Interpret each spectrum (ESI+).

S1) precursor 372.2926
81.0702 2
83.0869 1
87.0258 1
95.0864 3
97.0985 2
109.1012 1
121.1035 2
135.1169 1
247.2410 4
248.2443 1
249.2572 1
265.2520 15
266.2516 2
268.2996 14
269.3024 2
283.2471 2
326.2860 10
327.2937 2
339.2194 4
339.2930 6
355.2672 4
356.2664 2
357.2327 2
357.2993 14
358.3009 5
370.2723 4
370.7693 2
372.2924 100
The ion is C21H42NO2S+. This scan alone may not settle the call. RT 10.1 min.

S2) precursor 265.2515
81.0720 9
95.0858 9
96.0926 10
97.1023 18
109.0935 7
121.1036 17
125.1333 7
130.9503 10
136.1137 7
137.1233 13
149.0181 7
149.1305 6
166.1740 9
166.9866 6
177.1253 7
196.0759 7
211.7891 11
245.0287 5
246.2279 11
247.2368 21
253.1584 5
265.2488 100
By mass alone: 125.1333 C9H17+, 95.0858 C7H11+. RT 10.1 min.

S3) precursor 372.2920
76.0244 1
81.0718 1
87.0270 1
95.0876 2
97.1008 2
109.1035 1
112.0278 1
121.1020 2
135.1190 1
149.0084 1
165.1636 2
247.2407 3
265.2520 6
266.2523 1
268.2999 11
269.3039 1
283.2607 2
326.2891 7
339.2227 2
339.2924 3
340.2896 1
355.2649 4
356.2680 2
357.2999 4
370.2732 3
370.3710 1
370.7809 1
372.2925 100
Ion C21H42NO2S+, likely [M+H]+ of C21H41NO2S; structure open. RT 10.1 min.

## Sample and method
Source: Mus musculus
Mass spectrometer: maXis
Preparation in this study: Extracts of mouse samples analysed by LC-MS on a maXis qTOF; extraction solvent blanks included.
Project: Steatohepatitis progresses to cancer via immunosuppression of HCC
